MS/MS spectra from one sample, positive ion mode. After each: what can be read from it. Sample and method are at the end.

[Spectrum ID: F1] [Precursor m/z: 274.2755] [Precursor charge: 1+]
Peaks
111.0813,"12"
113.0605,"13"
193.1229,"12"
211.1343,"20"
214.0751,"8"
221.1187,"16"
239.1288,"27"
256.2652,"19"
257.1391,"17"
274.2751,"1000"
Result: Ion formula probably C16H36NO2+. RT 1216 s. Collision energy 25.

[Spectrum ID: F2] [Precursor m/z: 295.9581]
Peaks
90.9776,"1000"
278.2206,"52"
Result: Reads as inorganic or metal-containing ion. RT 1223 s. Collision energy 25.

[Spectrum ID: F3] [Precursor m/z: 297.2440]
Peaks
81.0709,"242" C6H9+
90.9775,"223"
95.0865,"340" C7H11+
109.1020,"219" C8H13+ (loss of C10H20O3)
121.1016,"226" C9H13+ (loss of C9H20O3)
123.1177,"141" C9H15+ (loss of C9H18O3)
243.2122,"171" C18H27+ (loss of 3 H2O)
261.2224,"308"
279.2326,"1000"
297.2447,"170" C18H33O3+ precursor
Result: The ion is C18H33O3+. RT 1223 s. Collision energy 25.

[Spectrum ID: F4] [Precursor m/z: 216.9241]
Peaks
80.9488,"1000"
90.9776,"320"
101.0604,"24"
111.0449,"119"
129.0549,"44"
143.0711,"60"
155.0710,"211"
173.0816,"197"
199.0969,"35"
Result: Probably not a sample metabolite as such: salt cluster ion, C2H2O4ClNa4+. RT 1224 s. Collision energy 25.

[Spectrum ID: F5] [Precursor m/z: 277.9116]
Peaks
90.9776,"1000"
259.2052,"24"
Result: Reads as inorganic or metal-containing ion. This scan alone may not settle the call. RT 1226 s. Collision energy 25.

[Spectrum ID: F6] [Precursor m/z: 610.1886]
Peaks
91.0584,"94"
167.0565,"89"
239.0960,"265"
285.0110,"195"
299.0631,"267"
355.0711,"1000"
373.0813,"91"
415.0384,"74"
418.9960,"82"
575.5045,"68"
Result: Reads as siloxane background ion. RT 1228 s. Collision energy 25.

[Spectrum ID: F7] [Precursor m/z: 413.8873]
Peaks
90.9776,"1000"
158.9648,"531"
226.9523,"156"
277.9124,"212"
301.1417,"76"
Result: Reads as inorganic or metal-containing ion. RT 1229 s. Collision energy 25.

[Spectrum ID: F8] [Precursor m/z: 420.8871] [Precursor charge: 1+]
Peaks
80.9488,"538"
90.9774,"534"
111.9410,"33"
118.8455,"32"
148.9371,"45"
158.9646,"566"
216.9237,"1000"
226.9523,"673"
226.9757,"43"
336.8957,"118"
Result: Reads as inorganic or metal-containing ion. RT 1232 s. Collision energy 25.

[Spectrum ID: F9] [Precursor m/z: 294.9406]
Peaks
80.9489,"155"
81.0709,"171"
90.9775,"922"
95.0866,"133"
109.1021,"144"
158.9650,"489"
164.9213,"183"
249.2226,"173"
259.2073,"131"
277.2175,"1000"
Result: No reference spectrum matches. Formula: undetermined. Small ions: 81.0709 C6H9+. The spectrum may be mixed. RT 1234 s. Collision energy 25.

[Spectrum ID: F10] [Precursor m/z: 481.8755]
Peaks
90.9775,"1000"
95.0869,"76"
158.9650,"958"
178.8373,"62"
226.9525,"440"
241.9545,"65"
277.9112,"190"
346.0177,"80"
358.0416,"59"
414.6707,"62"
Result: Reads as inorganic or metal-containing ion. RT 1235 s. Collision energy 25.

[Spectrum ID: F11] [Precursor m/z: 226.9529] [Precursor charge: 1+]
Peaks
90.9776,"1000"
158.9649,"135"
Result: Probably not a sample metabolite as such: salt cluster ion, C3HO4F3Na3+. RT 1235 s. Collision energy 25.

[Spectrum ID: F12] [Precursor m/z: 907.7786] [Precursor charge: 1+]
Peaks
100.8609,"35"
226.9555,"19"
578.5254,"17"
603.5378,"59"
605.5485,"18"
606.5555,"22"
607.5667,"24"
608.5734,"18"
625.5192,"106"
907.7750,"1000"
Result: The ion is C57H104NaO6+. RT 1235 s. Collision energy 25.

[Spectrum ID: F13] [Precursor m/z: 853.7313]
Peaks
94.8558,"34"
551.5056,"63" C33H68NaO4+
552.5098,"57"
571.4722,"33" C35H64NaO4+
575.5055,"40" C35H68NaO4+
579.5348,"120" C35H72NaO4+
580.5389,"116"
597.4879,"77"
599.5037,"38" C37H68NaO4+
853.7281,"1000" C53H98NaO6+ precursor
Result: Ion formula probably C53H98NaO6+. RT 1235 s. Collision energy 25.

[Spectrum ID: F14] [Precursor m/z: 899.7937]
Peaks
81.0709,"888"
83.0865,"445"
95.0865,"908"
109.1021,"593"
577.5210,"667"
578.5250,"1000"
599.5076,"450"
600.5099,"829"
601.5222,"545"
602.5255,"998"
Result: The ion is C57H104NO6+. Class: Glycerolipids. What was isolated is the M+1 isotope of that ion. RT 1236 s. Collision energy 25.

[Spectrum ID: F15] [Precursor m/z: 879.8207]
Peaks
575.5058,"586" C32H67N2O6+
577.5211,"738" C32H69N2O6+
578.5255,"921"
579.5300,"880"
580.5362,"955" C36H70NO4+
597.4880,"1000" C34H65N2O6+
599.5034,"586" C34H67N2O6+
605.5481,"726"
606.5535,"927"
623.5046,"852"
Result: Ion formula probably C54H107N2O6+. Another ion of the same compound would help confirm this. The spectrum may be mixed. RT 1236 s. Collision energy 25.

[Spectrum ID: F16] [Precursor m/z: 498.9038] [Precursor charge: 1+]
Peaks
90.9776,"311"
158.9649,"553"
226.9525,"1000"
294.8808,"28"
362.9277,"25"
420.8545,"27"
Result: Probably not a sample metabolite as such: salt cluster ion, C7H3O10F6Na6+. RT 1237 s. Collision energy 25.

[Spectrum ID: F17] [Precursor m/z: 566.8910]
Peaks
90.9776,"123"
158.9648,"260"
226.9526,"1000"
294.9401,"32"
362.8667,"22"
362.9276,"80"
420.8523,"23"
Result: Reads as inorganic or metal-containing ion. RT 1237 s. Collision energy 25.

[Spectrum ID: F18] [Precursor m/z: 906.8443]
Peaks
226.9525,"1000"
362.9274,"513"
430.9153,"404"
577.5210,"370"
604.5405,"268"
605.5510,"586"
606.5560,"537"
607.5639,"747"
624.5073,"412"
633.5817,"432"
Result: The ion is C57H110NO6+. What was isolated is the M+2 isotope of that ion. The spectrum may be mixed. RT 1237 s. Collision energy 25.

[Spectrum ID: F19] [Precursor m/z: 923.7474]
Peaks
81.0709,"335" C6H9+
95.0865,"430" C7H11+
109.1020,"223" C8H13+
577.5213,"894" C35H70NaO4+
578.5248,"1000" C39H71K+•
623.5089,"225" C36H72KO5+
624.5103,"306"
649.5233,"197" C38H74KO5+
650.5251,"343"
923.7474,"927" C55H105KNaO6+ precursor
Result: Ion formula probably C55H105KNaO6+. Another ion of the same compound would help confirm this. RT 1237 s. Collision energy 25.

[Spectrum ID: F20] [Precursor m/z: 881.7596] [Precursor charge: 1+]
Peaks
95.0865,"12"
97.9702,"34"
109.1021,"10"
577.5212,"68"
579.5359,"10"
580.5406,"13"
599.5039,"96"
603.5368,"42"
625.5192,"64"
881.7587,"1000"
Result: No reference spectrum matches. Formula: undetermined. Small ions: 109.1021 C8H13+, 95.0865 C7H11+. RT 1237 s. Collision energy 25.

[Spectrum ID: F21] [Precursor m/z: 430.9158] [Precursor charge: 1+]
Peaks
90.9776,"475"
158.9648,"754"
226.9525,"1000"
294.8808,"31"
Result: Reads as inorganic or metal-containing ion. RT 1239 s. Collision energy 25.

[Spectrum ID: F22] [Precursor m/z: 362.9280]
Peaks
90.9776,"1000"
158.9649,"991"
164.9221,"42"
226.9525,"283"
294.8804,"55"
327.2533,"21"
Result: Probably not a sample metabolite as such: salt cluster ion, C5H5O10Na6+. RT 1240 s. Collision energy 25.

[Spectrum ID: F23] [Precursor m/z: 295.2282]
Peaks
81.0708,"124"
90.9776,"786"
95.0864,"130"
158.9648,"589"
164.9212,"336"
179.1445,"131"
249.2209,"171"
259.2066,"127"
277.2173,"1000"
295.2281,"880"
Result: C18H31O3+; most likely C18H30O3 as [M+H]+. No structure assigned. RT 1241 s. Collision energy 25.

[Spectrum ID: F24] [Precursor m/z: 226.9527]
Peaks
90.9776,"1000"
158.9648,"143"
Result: Probably not a sample metabolite as such: salt cluster ion, C3HO4F3Na3+. RT 1241 s. Collision energy 25.

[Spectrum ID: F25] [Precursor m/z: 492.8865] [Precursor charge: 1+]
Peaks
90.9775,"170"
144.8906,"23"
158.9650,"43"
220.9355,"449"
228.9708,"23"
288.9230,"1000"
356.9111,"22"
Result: Reads as inorganic or metal-containing ion. RT 1243 s. Collision energy 25.

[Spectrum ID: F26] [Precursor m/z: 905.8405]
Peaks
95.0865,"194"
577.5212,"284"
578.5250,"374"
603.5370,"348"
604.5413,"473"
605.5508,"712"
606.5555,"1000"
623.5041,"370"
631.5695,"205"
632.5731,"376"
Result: The ion is C57H110NO6+. What was isolated is the M+1 isotope of that ion. The spectrum may be mixed. RT 1246 s. Collision energy 25.

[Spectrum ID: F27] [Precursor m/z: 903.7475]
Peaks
81.0709,"93" C6H9+
83.0865,"69" C6H11+
95.0865,"105" C7H11+
109.1021,"71" C8H13+
265.2538,"114" C18H33O+
602.5253,"64"
603.5372,"1000" C37H72NaO4+
604.5408,"835"
605.5517,"67" C37H74NaO4+
903.7443,"695" C57H100NaO6+ precursor
Result: Ion formula probably C57H100NaO6+. The spectrum may be mixed. RT 1246 s. Collision energy 25.

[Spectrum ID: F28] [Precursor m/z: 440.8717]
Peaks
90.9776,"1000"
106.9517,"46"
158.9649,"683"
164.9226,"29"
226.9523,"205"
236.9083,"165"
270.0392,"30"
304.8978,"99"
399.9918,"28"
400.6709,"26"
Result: Reads as inorganic or metal-containing ion. RT 1250 s. Collision energy 25.

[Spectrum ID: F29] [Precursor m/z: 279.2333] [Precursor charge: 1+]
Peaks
80.9488,"566"
81.0709,"403" C6H9+ (loss of C12H22O2)
95.0864,"432" C7H11+ (loss of C11H20O2)
109.1020,"263" C8H13+ (loss of C10H18O2)
121.1022,"221" C9H13+ (loss of C9H18O2)
149.0242,"760"
164.9214,"546"
243.2135,"203" C18H27+ (loss of 2 H2O)
261.2223,"341"
279.2321,"1000" C18H31O2+ precursor
Result: The ion is C18H31O2+. Class: Fatty Acyls. RT 1251 s. Collision energy 25.

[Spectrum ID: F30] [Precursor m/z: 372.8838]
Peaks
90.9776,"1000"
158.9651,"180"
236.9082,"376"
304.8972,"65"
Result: Reads as inorganic or metal-containing ion. RT 1253 s. Collision energy 25.

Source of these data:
Acquired on: Thermo Q Exactive Plus Orbitrap
Study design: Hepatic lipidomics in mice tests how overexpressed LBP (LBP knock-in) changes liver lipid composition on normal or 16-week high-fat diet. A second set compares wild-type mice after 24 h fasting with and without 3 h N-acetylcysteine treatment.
Run type: pooled QC
Method: positive mode, reversed phase C18
Sample: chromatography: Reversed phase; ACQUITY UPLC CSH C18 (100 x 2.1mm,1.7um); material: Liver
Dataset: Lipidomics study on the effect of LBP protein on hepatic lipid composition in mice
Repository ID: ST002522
